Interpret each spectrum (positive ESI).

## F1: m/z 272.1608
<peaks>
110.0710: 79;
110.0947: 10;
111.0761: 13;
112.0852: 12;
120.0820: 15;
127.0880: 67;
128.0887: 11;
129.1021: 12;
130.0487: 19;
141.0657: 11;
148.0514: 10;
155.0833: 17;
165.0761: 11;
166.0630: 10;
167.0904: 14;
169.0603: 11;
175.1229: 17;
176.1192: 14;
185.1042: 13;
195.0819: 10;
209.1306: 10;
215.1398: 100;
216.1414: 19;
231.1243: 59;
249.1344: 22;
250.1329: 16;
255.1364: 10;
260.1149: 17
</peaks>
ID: C12H22N3O4+; most likely C12H21N3O4 as [M+H]+. No structure assigned. Observed at 2.0 min.

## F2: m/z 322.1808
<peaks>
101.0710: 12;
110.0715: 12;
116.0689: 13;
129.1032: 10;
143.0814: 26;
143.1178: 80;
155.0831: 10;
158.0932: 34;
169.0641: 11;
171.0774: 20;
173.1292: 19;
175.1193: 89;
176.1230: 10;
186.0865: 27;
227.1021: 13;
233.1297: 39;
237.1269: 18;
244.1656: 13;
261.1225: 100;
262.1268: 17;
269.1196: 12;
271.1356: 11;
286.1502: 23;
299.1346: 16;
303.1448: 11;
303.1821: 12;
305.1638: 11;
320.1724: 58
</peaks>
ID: By mass alone: 143.0814 C6H11N2O2+, 129.1032 C6H13N2O+, 101.0710 C4H9N2O+. Formula: undetermined. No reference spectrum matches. Observed at 1.9 min.

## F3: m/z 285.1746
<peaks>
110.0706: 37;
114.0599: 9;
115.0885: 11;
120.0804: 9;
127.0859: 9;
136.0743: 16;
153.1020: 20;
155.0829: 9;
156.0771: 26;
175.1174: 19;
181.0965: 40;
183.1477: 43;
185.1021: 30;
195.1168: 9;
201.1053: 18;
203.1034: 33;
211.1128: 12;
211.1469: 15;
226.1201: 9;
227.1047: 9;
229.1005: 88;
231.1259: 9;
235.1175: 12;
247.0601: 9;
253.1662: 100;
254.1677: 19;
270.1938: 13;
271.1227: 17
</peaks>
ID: By mass alone: 120.0804 C8H10N+, 110.0706 C5H8N3+. Often a marker: 110.0706 (histidine immonium); isomers are possible. Formula: undetermined. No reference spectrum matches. Observed at 2.0 min.

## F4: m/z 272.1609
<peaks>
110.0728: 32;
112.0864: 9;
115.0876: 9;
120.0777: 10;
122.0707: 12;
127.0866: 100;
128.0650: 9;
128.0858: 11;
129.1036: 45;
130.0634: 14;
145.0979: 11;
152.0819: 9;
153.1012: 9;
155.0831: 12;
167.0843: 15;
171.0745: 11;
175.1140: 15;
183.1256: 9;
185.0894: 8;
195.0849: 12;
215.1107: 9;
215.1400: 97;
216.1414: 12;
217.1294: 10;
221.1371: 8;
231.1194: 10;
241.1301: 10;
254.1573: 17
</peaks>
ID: C12H22N3O4+; most likely C12H21N3O4 as [M+H]+. No structure assigned. This scan alone may not settle the call. Estimated probability 0.77. Observed at 1.9 min.
Structure candidates for C12H21N3O4 [M+H]+, most likely first: Gly-Pro-Val, CC(C)C(NC(=O)C1CCCN1C(=O)CN)C(=O)O 0.18; other 0.82
Assigned peaks: 112.0864 C5H10N3+; 115.0876 C5H11N2O+; 120.0777 C3H10N3O2+; 122.0707 C6H8N3+; 127.0866 C6H11N2O+; 145.0979 C6H13N2O2+; 152.0819 C7H10N3O+; 215.1400 C10H19N2O3+ (loss of C2H3NO)

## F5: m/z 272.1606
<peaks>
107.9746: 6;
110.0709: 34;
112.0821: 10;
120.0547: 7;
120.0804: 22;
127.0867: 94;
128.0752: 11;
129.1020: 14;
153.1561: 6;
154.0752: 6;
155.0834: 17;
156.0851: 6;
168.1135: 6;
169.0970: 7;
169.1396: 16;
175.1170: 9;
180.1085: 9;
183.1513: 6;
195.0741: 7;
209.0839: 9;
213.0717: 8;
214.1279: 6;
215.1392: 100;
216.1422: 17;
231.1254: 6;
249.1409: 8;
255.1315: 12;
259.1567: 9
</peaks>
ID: C12H22N3O4+; most likely C12H21N3O4 as [M+H]+. No structure assigned. Estimated probability 0.83. Observed at 1.9 min.
Structure candidates for C12H21N3O4 [M+H]+, most likely first: Gly-Pro-Val, CC(C)C(NC(=O)C1CCCN1C(=O)CN)C(=O)O 0.20; other 0.80
Assigned peaks: 110.0709 C5H8N3+; 120.0547 C6H6N3+; 120.0804 C8H10N+; 127.0867 C6H11N2O+; 129.1020 C6H13N2O+; 168.1135 C8H14N3O+; 169.0970 C8H13N2O2+; 215.1392 C10H19N2O3+ (loss of C2H3NO)

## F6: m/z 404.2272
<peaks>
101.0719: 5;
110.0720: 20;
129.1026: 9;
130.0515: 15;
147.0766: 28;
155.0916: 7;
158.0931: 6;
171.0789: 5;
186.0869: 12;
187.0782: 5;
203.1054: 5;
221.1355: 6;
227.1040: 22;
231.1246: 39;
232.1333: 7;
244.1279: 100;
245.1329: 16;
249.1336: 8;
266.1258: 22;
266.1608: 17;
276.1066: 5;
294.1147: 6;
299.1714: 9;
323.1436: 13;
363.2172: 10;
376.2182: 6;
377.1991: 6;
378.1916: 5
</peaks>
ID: By mass alone: 147.0766 C5H11N2O3+, 129.1026 C6H13N2O+. Formula: undetermined. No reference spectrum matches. Observed at 2.0 min.

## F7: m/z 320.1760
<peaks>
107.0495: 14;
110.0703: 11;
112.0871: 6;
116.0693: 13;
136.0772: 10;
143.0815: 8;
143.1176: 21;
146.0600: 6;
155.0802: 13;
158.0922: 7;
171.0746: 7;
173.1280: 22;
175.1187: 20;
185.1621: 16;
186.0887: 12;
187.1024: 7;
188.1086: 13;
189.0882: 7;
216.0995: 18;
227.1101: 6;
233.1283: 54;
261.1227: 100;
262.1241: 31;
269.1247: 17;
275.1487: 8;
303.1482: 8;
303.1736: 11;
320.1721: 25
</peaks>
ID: By mass alone: 158.0922 C6H12N3O2+, 143.0815 C6H11N2O2+, 107.0495 C7H7O+. Formula: undetermined. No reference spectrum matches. Observed at 1.9 min.

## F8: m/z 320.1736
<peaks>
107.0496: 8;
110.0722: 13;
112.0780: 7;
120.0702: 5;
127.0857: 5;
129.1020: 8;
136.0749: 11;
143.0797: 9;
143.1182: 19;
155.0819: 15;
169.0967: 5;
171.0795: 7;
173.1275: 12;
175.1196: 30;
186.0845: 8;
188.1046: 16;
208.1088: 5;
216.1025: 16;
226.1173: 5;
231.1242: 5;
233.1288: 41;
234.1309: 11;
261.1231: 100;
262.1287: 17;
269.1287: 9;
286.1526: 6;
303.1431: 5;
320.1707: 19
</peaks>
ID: Ion formula probably C15H22N5O3+. Estimated probability 0.70. Observed at 2.0 min.
Assigned peaks: 107.0496 C7H7O+; 110.0722 C5H8N3+; 129.1020 C6H13N2O+; 136.0749 C8H10NO+; 143.1182 C7H15N2O+; 155.0819 C7H11N2O2+; 169.0967 C8H13N2O2+; 175.1196 C6H15N4O2+; 188.1046 C10H12N4+•; 208.1088 C10H14N3O2+; 216.1025 C13H14NO2+; 226.1173 C10H16N3O3+ (loss of C5H6N2); 231.1242 C12H15N4O+ (loss of C3H7NO2); 233.1288 C13H17N2O2+ (loss of C2H5N3O); 261.1231 C14H17N2O3+ (loss of CH5N3); 320.1707 precursor

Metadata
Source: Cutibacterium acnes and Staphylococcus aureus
MS platform: maXis
Method: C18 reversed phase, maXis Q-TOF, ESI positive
Medium: BHI with XAD16
Extract: methanol-water (4:1)
Treatment: coculture
Setting: anaerobic
Material: culture XAD16 extract
Strain: KPA171202 and JE2
Title: C.acnes and S.aureus BHI coculture Pre XAD
